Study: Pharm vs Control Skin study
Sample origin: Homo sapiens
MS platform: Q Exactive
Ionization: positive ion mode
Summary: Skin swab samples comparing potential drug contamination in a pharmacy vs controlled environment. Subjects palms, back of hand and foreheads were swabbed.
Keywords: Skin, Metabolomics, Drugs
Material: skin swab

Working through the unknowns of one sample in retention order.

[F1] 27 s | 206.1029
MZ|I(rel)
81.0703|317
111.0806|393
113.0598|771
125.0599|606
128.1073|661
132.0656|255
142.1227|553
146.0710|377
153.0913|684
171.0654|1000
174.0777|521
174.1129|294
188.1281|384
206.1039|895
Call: Tentative composition C8H16NO5+. The call may need more than this one scan. (p = 0.80).
Fragment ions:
206.1039 precursor
171.0654 C8H11O4+ (loss of H2O + NH3)
125.0599 C7H9O2+ (loss of CH7NO3)
113.0598 C6H9O2+ (loss of C2H7NO3)
111.0806 C7H11O+ (loss of CH5NO4)
81.0703 C6H9+

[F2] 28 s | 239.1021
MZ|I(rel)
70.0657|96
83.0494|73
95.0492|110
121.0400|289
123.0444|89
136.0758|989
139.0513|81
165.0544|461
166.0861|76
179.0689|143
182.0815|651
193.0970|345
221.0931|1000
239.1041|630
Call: [M+H]+ of C11H14N2O4; probably Gly-Tyr, NCC(=O)NC(Cc1ccc(O)cc1)C(=O)O or a near isomer. (p = 0.78).
Ranked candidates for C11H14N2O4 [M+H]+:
78% Gly-Tyr, NCC(=O)NC(Cc1ccc(O)cc1)C(=O)O
22% something else
Fragment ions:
239.1041 precursor
221.0931 C11H13N2O3+ (loss of H2O)
193.0970 C10H13N2O2+ (loss of CH2O2)
182.0815 C9H12NO3+ (loss of C2H3NO)
166.0861 C9H12NO2+ (loss of C2H3NO2)
165.0544 C9H9O3+ (loss of C2H6N2O)
139.0513 C6H7N2O2+
136.0758 C8H10NO+
121.0400 C6H5N2O+
95.0492 C6H7O+
83.0494 C5H7O+
70.0657 C4H8N+

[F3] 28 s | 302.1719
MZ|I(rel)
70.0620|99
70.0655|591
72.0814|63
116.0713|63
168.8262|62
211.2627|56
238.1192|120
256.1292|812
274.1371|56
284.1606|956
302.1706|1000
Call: Formula candidates: C13H24N3O5+ (score 0.58, explains 66%). Top candidate: [M+H]+ of C13H23N3O5. Under C13H24N3O5+: fragment formulas: 284.1606 C13H22N3O4+, 256.1292 C11H18N3O4+, 238.1192 C11H16N3O3+, 116.0713 C5H10NO2+, 72.0814 C4H10N+, 70.0655 C4H8N+. Losses from the precursor: H2O to 284.1606, C2H6O to 256.1292.

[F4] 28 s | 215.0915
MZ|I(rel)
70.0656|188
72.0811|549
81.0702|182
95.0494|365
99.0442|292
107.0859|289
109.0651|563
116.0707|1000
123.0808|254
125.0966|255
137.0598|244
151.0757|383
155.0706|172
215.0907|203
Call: Losses from the precursor: C2H4O2 to 155.0706, CH2O2 + H2O to 151.0757. By mass alone: 155.0706 C8H11O3+, 151.0757 C9H11O2+, 137.0598 C8H9O2+, 125.0966 C8H13O+, 109.0651 C7H9O+, 107.0859 C8H11+, 99.0442 C5H7O2+, 95.0494 C6H7O+, 81.0702 C6H9+, 72.0811 C4H10N+, 70.0656 C4H8N+. Possible markers: 70.0656 (proline immonium).

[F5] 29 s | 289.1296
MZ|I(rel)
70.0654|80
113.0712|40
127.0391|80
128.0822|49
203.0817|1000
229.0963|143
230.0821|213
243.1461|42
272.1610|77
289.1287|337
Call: C14H17N4O3+; most likely C14H16N4O3 as [M+H]+. No structure assigned. A better scan would help confirm this. (p = 0.76).
Fragment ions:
289.1287 precursor
230.0821 C13H12NO3+ (loss of CH5N3)
203.0817 C11H11N2O2+ (loss of C3H6N2O)
128.0822 C5H10N3O+
127.0391 C6H7O3+
113.0712 C5H9N2O+
70.0654 C4H8N+

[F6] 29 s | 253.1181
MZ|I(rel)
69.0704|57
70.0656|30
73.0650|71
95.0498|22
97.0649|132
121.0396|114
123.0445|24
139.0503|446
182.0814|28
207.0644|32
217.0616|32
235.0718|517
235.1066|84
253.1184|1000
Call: C12H17N2O4+; most likely C12H16N2O4 as [M+H]+. No structure assigned. (p = 0.94).
Fragment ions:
253.1184 precursor
182.0814 C9H12NO3+ (loss of C3H5NO)
139.0503 C6H7N2O2+
121.0396 C6H5N2O+
97.0649 C6H9O+
95.0498 C6H7O+
73.0650 C4H9O+
70.0656 C4H8N+
69.0704 C5H9+

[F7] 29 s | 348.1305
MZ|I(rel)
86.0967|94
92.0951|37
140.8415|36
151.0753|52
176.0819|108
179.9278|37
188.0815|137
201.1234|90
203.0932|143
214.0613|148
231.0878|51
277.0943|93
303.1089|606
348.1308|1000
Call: Tentative composition C15H18N5O5+. (p = 0.64).
Fragment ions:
348.1308 precursor
303.1089 C14H15N4O4+ (loss of CH3NO)
277.0943 C12H13N4O4+ (loss of C3H5NO)
231.0878 C11H11N4O2+
214.0613 C11H8N3O2+
203.0932 C10H11N4O+
188.0815 C10H10N3O+
176.0819 C9H10N3O+
151.0753 C9H11O2+
86.0967 C5H12N+

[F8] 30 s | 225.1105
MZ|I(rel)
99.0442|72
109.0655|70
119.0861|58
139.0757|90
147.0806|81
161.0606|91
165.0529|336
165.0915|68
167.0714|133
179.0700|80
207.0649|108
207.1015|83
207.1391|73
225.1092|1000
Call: By mass alone: 139.0757 C8H11O2+, 99.0442 C5H7O2+.

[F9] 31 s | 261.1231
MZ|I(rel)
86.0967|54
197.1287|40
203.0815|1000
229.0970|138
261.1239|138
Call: Formula candidates: C14H17N2O3+ (score 0.76, explains 88%). Under C14H17N2O3+: fragments: 229.0970 C13H13N2O2+, 203.0815 C11H11N2O2+, 86.0967 C5H12N+. Losses from the precursor: CH4O to 229.0970.

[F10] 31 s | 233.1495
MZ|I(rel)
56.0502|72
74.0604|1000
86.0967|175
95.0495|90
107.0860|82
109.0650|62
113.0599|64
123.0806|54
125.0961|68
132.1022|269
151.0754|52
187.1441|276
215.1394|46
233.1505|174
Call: C10H21N2O4+; most likely C10H20N2O4 as [M+H]+. No structure assigned. (p = 0.95).
Ranked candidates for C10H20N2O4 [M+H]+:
30% Threonylleucine, CC(C)CC(NC(=O)C(N)C(C)O)C(=O)O
10% Thr-Ile, CCC(C)C(NC(=O)C(N)C(C)O)C(=O)O
60% something else
Fragment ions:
233.1505 precursor
215.1394 C10H19N2O3+ (loss of H2O)
187.1441 C9H19N2O2+ (loss of CH2O2)
151.0754 C9H11O2+ (loss of CH10N2O2)
132.1022 C6H14NO2+
125.0961 C8H13O+
113.0599 C6H9O2+
109.0650 C7H9O+
107.0860 C8H11+
95.0495 C6H7O+
86.0967 C5H12N+
74.0604 C3H8NO+
56.0502 C3H6N+

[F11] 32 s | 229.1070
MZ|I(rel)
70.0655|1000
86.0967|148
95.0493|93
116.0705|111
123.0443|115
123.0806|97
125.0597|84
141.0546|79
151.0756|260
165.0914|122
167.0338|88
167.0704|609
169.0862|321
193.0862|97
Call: Losses from the precursor: C2H4O2 to 169.0862, CH2O2 + H2O to 165.0914. By mass alone: 169.0862 C9H13O3+, 167.0704 C9H11O3+, 165.0914 C10H13O2+, 151.0756 C9H11O2+, 141.0546 C7H9O3+, 125.0597 C7H9O2+, 123.0443 C7H7O2+, 95.0493 C6H7O+, 86.0967 C5H12N+, 70.0655 C4H8N+. Possible markers: 70.0655 (proline immonium).

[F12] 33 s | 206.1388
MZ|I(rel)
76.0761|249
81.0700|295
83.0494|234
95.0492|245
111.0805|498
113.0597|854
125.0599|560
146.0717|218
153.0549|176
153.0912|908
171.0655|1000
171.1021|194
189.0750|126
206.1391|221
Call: Tentative composition C9H20NO4+. (p = 0.81).
Fragment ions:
206.1391 precursor
171.1021 C9H15O3+ (loss of H2O + NH3)
153.0912 C9H13O2+ (loss of 2 H2O + NH3)
125.0599 C7H9O2+ (loss of C2H11NO2)
113.0597 C6H9O2+ (loss of C3H11NO2)
111.0805 C7H11O+ (loss of C2H9NO3)
95.0492 C6H7O+
83.0494 C5H7O+
81.0700 C6H9+

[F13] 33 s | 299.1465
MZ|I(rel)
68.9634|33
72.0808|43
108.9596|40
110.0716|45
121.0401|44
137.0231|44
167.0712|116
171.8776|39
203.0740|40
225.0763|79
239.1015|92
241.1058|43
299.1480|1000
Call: Tentative composition C13H24NaO6+. A better scan would help confirm this.

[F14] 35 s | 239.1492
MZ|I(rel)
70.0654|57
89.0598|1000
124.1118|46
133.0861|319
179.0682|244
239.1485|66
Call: Tentatively pentaethylene glycol, OCCOCCOCCOCCOCCO or a related isomer (C10H22O6, [M+H]+). (p = 0.58).
Ranked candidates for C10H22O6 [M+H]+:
43% pentaethylene glycol, OCCOCCOCCOCCOCCO
57% something else
Fragment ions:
239.1485 precursor
133.0861 C6H13O3+
89.0598 C4H9O2+

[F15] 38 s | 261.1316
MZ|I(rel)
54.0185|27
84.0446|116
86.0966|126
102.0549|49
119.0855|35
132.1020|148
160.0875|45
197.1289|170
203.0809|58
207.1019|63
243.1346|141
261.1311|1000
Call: By mass alone: 132.1020 C6H14NO2+, 119.0855 C9H11+, 102.0549 C4H8NO2+, 86.0966 C5H12N+, 84.0446 C4H6NO+. Possible markers: 86.0966 (leucine or isoleucine immonium), 84.0446 (glutamate or glutamine fragment).

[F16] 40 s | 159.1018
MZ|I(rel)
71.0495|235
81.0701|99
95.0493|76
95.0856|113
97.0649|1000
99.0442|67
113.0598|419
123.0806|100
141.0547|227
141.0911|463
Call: C8H15O3+; most likely C8H14O3 as [M+H]+. No structure assigned. A better scan would help confirm this. (p = 0.81).
Ranked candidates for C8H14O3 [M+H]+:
9% 7-keto-n-caprylic acid, CC(=O)CCCCCC(=O)O
6% 3-(oxan-3-yl)propanoic acid, O=C(O)CCC1CCCOC1
4% 2-(2,5-dimethyloxolan-3-yl)acetic acid, CC1CC(CC(=O)O)C(C)O1
81% something else
Fragment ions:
141.0911 C8H13O2+ (loss of H2O)
113.0598 C6H9O2+ (loss of C2H6O)
99.0442 C5H7O2+ (loss of C3H8O)
97.0649 C6H9O+ (loss of C2H6O2)
95.0856 C7H11+ (loss of CH2O2 + H2O)
95.0493 C6H7O+ (loss of C2H8O2)
81.0701 C6H9+ (loss of C2H6O3)
71.0495 C4H7O+ (loss of C4H8O2)

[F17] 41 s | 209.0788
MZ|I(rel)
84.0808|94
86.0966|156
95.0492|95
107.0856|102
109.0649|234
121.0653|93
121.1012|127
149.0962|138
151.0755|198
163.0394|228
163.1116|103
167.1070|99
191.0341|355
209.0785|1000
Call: By mass alone: 109.0649 C7H9O+, 107.0856 C8H11+, 95.0492 C6H7O+.

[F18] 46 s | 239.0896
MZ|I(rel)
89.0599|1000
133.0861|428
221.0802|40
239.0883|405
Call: C10H16NaO5+; most likely C10H16O5 as [M+Na]+. No structure assigned. A better scan would help confirm this. (p = 0.82).
Fragment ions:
239.0883 precursor
133.0861 C6H13O3+
89.0599 C4H9O2+

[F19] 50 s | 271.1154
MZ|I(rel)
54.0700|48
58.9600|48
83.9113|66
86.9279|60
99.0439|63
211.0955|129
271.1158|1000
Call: Tentative composition C11H20NaO6+.

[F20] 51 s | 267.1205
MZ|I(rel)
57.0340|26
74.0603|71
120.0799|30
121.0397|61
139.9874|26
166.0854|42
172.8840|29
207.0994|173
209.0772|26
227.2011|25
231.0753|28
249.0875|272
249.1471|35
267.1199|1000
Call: Losses from the precursor: C2H4O2 to 207.0994. By mass alone: 74.0603 C3H8NO+, 57.0340 C3H5O+.

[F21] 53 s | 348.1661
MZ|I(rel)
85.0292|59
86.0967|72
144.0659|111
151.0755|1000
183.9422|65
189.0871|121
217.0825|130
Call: Tentatively COc1cc(CCO)ccc1OC1OC(CO)C(O)C(O)C1O or a related isomer (C15H22O8, [M+NH4]+). (p = 0.58).
Fragment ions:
151.0755 C9H11O2+
85.0292 C4H5O2+

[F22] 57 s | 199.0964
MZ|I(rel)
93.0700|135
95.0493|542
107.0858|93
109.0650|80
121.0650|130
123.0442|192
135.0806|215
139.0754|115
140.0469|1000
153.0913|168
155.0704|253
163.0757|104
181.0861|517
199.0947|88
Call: C10H15O4+; most likely C10H14O4 as [M+H]+. No structure assigned. A better scan would help confirm this. (p = 0.73).
Fragment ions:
199.0947 precursor
181.0861 C10H13O3+ (loss of H2O)
163.0757 C10H11O2+ (loss of 2 H2O)
155.0704 C8H11O3+ (loss of C2H4O)
153.0913 C9H13O2+ (loss of CH2O2)
140.0469 C7H8O3+•
139.0754 C8H11O2+ (loss of C2H4O2)
135.0806 C9H11O+ (loss of CH2O2 + H2O)
123.0442 C7H7O2+ (loss of C3H8O2)
121.0650 C8H9O+ (loss of C2H6O3)
109.0650 C7H9O+ (loss of C3H6O3)
107.0858 C8H11+ (loss of C2H4O4)
95.0493 C6H7O+
93.0700 C7H9+

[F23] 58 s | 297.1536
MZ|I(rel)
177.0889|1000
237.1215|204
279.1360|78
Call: Tentative composition C12H25O8+. This ion alone may not settle the call. Some main peaks are unassigned, so the spectrum may be mixed.

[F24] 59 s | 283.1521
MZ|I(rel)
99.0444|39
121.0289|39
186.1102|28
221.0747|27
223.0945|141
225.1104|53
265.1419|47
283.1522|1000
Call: Tentative composition C13H24NaO5+. (p = 0.58).
Fragment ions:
283.1522 precursor
265.1419 C13H22NaO4+ (loss of H2O)
225.1104 C10H18NaO4+ (loss of C3H6O)
223.0945 C10H16NaO4+ (loss of C3H8O)
121.0289 C7H5O2+
99.0444 C5H7O2+

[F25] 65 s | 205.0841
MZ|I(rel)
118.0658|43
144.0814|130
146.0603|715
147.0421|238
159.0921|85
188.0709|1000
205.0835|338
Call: Tentative composition C10H14NaO3+. This ion alone may not settle the call. Some main peaks are unassigned, so the spectrum may be mixed.

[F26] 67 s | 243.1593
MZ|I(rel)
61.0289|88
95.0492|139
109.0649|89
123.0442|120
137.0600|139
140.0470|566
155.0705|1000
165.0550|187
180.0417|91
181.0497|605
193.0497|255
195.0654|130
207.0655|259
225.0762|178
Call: Tentative composition C13H23O4+. (p = 0.77).
Fragment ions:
155.0705 C8H11O3+ (loss of C5H12O)
140.0470 C7H8O3+•
123.0442 C7H7O2+
109.0649 C7H9O+
95.0492 C6H7O+
61.0289 C2H5O2+

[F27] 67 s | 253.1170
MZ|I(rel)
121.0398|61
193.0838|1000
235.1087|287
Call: Tentative composition C10H18N2NaO4+. A better scan would help confirm this. (p = 0.62).
Fragment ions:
193.0838 C9H14NaO3+ (loss of CH4N2O)
121.0398 C6H5N2O+

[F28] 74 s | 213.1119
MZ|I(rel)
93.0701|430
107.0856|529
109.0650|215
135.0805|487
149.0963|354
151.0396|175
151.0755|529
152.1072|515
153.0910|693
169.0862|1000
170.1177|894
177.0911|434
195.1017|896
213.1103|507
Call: Losses from the precursor: H2O to 195.1017, 2 H2O to 177.0911, C2H4O2 to 153.0910, CH2O2 + H2O to 149.0963. By mass alone: 169.0862 C9H13O3+, 152.1072 C9H14NO+, 151.0755 C9H11O2+, 149.0963 C10H13O+, 135.0805 C9H11O+, 109.0650 C7H9O+, 107.0856 C8H11+, 93.0701 C7H9+.

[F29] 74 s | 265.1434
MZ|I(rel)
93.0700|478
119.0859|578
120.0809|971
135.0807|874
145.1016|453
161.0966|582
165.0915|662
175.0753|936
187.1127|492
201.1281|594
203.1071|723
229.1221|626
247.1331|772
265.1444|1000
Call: Losses from the precursor: H2O to 247.1331, 2 H2O to 229.1221, CH2O2 + H2O to 201.1281, C6H10O4 to 119.0859. By mass alone: 165.0915 C10H13O2+, 145.1016 C11H13+, 135.0807 C9H11O+, 120.0809 C8H10N+, 119.0859 C9H11+, 93.0700 C7H9+. Possible markers: 120.0809 (phenylalanine immonium).
